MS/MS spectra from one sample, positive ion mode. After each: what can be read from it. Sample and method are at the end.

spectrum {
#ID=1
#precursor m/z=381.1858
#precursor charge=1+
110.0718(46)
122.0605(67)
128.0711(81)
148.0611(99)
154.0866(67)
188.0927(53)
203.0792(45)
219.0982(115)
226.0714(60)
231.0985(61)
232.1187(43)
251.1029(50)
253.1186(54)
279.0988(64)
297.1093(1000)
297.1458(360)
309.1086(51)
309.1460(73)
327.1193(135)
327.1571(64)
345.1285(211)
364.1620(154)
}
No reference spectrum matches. No confident formula. Mass differences fit NH3 to 364.1620. Small ions: 154.0866 C8H12NO2+, 148.0611 C5H10NO4+, 128.0711 C6H10NO2+, 122.0605 C7H8NO+. RT = 102 s

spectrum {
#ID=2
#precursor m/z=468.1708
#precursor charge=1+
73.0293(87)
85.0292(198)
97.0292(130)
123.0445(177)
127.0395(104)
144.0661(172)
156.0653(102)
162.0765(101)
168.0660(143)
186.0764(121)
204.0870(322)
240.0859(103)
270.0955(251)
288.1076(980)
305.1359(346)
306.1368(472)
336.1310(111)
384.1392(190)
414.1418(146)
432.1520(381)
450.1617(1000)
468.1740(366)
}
Ion formula probably C18H30NO13+. (p = 0.75). RT = 102 s.
Peak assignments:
  m/z 73.0293 C3H5O2+
  m/z 85.0292 C4H5O2+
  m/z 97.0292 C5H5O2+
  m/z 123.0445 C7H7O2+
  m/z 127.0395 C6H7O3+
  m/z 144.0661 C6H10NO3+
  m/z 156.0653 C7H10NO3+
  m/z 162.0765 C6H12NO4+
  m/z 168.0660 C8H10NO3+
  m/z 186.0764 C8H12NO4+
  m/z 204.0870 C8H14NO5+
  m/z 336.1310 C13H22NO9+
  m/z 414.1418 C18H24NO10+ (loss of 3 H2O)
  m/z 432.1520 C18H26NO11+ (loss of 2 H2O)
  m/z 450.1617 C18H28NO12+ (loss of H2O)
  m/z 468.1740 C18H30NO13+ (precursor)

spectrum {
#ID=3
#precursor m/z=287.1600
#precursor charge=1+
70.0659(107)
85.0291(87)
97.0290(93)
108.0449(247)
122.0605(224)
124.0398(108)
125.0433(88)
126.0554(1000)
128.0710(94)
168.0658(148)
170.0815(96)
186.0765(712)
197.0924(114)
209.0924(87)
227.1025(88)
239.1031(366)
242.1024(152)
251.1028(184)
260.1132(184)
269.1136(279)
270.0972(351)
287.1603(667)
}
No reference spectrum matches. Tentative formulas, best first: C13H23N2O5+ 0.36. Mass differences fit C2H7N to 242.1024. Small ions: 128.0710 C6H10NO2+, 126.0554 C6H8NO2+, 124.0398 C6H6NO2+, 122.0605 C7H8NO+, 108.0449 C6H6NO+, 97.0290 C5H5O2+, 85.0291 C4H5O2+, 70.0659 C4H8N+. RT = 102 s

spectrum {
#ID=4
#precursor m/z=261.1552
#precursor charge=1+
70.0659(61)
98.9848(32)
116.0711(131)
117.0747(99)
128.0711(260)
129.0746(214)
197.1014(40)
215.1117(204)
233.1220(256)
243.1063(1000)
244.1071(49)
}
Ion formula probably C10H21N4O4+. Another ion of the same compound would help confirm this. RT = 102 s

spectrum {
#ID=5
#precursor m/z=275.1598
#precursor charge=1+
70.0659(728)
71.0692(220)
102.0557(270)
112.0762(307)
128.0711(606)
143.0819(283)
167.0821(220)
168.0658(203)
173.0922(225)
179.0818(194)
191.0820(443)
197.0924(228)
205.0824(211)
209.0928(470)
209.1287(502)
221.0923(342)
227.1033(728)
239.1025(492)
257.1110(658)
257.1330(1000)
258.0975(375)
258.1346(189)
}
Ion formula probably C12H23N2O5+. (p = 0.72). RT = 102 s.
Peak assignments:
  m/z 70.0659 C4H8N+
  m/z 102.0557 C4H8NO2+
  m/z 112.0762 C6H10NO+
  m/z 128.0711 C6H10NO2+
  m/z 143.0819 C6H11N2O2+
  m/z 173.0922 C7H13N2O3+
  m/z 179.0818 C9H11N2O2+ (loss of C3H12O3)
  m/z 191.0820 C10H11N2O2+ (loss of C2H12O3)
  m/z 197.0924 C9H13N2O3+ (loss of C3H10O2)
  m/z 205.0824 C7H13N2O5+ (loss of C5H10)
  m/z 209.0928 C10H13N2O3+ (loss of C2H10O2)
  m/z 209.1287 C11H17N2O2+ (loss of CH6O3)
  m/z 227.1033 C10H15N2O4+ (loss of C2H8O)

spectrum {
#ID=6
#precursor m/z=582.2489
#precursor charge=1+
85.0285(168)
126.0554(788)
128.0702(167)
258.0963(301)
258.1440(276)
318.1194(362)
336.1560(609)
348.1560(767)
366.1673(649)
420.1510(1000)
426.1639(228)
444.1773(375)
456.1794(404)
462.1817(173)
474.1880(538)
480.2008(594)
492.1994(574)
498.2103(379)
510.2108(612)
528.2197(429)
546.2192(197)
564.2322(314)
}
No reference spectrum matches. No confident formula. Mass differences fit 3 H2O to 528.2197, C12H20O10 to 258.1440. Small ions: 126.0554 C6H8NO2+, 85.0285 C4H5O2+. RT = 102 s

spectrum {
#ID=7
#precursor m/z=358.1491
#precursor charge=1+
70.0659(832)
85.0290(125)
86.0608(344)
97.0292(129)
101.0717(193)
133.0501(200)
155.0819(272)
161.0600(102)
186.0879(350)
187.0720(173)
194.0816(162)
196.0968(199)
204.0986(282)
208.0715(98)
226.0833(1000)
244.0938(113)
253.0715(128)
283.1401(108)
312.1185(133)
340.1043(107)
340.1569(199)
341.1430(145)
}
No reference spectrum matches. No confident formula. Mass differences fit C6H10O5 to 196.0968. Small ions: 155.0819 C7H11N2O2+, 133.0501 C5H9O4+, 101.0717 C4H9N2O+, 97.0292 C5H5O2+, 86.0608 C4H8NO+, 85.0290 C4H5O2+, 70.0659 C4H8N+. RT = 102 s

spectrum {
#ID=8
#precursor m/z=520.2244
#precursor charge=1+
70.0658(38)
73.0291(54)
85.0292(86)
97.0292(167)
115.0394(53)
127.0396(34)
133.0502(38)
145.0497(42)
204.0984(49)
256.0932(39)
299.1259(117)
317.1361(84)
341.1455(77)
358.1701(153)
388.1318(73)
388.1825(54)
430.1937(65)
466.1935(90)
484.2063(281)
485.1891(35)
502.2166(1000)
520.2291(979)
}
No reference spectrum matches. No confident formula. Mass differences fit H2O to 502.2166, 2 H2O to 484.2063. Small ions: 115.0394 C5H7O3+, 97.0292 C5H5O2+, 85.0292 C4H5O2+, 73.0291 C3H5O2+. RT = 102 s

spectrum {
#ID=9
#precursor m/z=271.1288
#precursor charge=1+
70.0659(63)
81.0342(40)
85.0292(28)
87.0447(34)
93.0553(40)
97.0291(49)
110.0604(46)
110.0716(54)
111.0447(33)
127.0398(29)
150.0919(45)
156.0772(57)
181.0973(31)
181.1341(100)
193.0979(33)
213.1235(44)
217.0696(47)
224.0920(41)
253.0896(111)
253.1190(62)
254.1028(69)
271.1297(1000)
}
Ion formula probably C12H19N2O5+. (p = 0.52). RT = 102 s.
Peak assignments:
  m/z 70.0659 C4H8N+
  m/z 81.0342 C5H5O+
  m/z 85.0292 C4H5O2+
  m/z 87.0447 C4H7O2+
  m/z 93.0553 C3H9O3+
  m/z 97.0291 C5H5O2+
  m/z 110.0604 C6H8NO+
  m/z 111.0447 C6H7O2+
  m/z 127.0398 C6H7O3+
  m/z 150.0919 C9H12NO+
  m/z 181.0973 C9H13N2O2+ (loss of C3H6O3)
  m/z 181.1341 C10H17N2O+ (loss of C2H2O4)
  m/z 193.0979 C10H13N2O2+ (loss of C2H6O3)
  m/z 213.1235 C10H17N2O3+ (loss of C2H2O2)
  m/z 224.0920 C11H14NO4+ (loss of CH5NO)
  m/z 253.1190 C12H17N2O4+ (loss of H2O)
  m/z 254.1028 C12H16NO5+ (loss of NH3)
  m/z 271.1297 C12H19N2O5+ (precursor)

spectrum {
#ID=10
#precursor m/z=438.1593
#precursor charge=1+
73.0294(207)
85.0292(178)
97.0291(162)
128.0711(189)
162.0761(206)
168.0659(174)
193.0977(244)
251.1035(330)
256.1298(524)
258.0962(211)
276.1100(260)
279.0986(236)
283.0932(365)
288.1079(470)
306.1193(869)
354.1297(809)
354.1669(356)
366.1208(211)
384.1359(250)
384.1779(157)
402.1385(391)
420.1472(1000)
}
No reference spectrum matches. No confident formula. Mass differences fit C5H8O4 to 306.1193. Small ions: 168.0659 C8H10NO3+, 128.0711 C6H10NO2+, 97.0291 C5H5O2+, 85.0292 C4H5O2+. RT = 102 s

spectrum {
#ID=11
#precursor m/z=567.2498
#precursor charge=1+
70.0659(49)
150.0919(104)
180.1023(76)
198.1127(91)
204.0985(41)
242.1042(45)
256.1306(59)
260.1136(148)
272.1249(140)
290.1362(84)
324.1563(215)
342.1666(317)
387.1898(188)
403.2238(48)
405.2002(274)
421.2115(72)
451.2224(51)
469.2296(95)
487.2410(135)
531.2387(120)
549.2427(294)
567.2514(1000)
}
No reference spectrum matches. Tentative formulas, best first: C22H39N4O13+ 0.39. Mass differences fit H2O to 549.2427, C6H10O5 to 405.2002, C6H12O6 to 387.1898. Small ions: 150.0919 C9H12NO+, 70.0659 C4H8N+. RT = 102 s

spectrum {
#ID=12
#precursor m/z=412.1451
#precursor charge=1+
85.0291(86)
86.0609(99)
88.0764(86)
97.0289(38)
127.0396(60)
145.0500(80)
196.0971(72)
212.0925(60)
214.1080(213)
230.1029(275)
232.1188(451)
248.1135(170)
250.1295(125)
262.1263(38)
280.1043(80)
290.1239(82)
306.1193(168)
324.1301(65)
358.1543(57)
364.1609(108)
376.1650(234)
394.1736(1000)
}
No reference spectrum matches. No confident formula. Small ions: 127.0396 C6H7O3+, 88.0764 C4H10NO+, 86.0609 C4H8NO+, 85.0291 C4H5O2+. RT = 102 s

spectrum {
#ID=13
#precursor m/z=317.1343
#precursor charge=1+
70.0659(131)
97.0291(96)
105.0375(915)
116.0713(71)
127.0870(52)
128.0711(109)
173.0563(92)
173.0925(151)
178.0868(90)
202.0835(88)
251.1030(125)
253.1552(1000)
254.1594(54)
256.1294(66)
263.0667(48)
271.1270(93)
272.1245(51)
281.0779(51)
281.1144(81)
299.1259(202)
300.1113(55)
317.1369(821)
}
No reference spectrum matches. No confident formula. Mass differences fit H2O to 299.1259. Small ions: 173.0925 C7H13N2O3+, 173.0563 C6H9N2O4+, 128.0711 C6H10NO2+, 127.0870 C6H11N2O+, 116.0713 C5H10NO2+, 97.0291 C5H5O2+, 70.0659 C4H8N+. RT = 102 s

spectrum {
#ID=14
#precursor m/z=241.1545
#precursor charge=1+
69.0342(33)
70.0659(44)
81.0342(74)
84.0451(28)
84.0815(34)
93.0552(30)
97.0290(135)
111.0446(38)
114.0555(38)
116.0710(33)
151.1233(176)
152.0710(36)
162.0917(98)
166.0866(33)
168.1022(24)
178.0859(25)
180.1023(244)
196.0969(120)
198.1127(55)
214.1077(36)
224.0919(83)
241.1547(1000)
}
Ion formula probably C12H21N2O3+. (p = 0.72). RT = 103 s.
Peak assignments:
  m/z 69.0342 C4H5O+
  m/z 70.0659 C4H8N+
  m/z 81.0342 C5H5O+
  m/z 84.0451 C4H6NO+
  m/z 84.0815 C5H10N+
  m/z 93.0552 C3H9O3+
  m/z 97.0290 C5H5O2+
  m/z 111.0446 C6H7O2+
  m/z 114.0555 C5H8NO2+
  m/z 116.0710 C5H10NO2+
  m/z 151.1233 C9H15N2+ (loss of C3H6O3)
  m/z 152.0710 C8H10NO2+ (loss of C4H11NO)
  m/z 162.0917 C10H12NO+ (loss of C2H9NO2)
  m/z 166.0866 C9H12NO2+ (loss of C3H9NO)
  m/z 168.1022 C9H14NO2+ (loss of C3H7NO)
  m/z 180.1023 C10H14NO2+ (loss of C2H7NO)
  m/z 196.0969 C10H14NO3+ (loss of C2H7N)
  m/z 198.1127 C10H16NO3+ (loss of C2H5N)
  m/z 241.1547 C12H21N2O3+ (precursor)

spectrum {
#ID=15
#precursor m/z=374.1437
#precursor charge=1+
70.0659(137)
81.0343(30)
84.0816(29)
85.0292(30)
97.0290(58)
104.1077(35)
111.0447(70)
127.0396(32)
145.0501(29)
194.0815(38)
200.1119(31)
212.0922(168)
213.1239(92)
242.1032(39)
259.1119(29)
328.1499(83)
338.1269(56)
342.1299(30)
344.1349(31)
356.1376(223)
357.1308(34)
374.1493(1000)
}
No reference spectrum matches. No confident formula. Mass differences fit CH2O to 344.1349, C5H8O4 to 242.1032, C6H10O5 to 212.0922, C6H12O6 to 194.0815. Small ions: 145.0501 C6H9O4+, 127.0396 C6H7O3+, 111.0447 C6H7O2+, 104.1077 C5H14NO+, 97.0290 C5H5O2+, 85.0292 C4H5O2+, 84.0816 C5H10N+, 81.0343 C5H5O+, 70.0659 C4H8N+. RT = 103 s

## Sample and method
Source given for the study: cereal vinegar sediment (food)
Mass spectrometer: Q Exactive HF-X
Method: positive mode, HSS T3, Q Exactive HF-X
Material: cereal vinegar sediment
Extract: 80% methanol
Data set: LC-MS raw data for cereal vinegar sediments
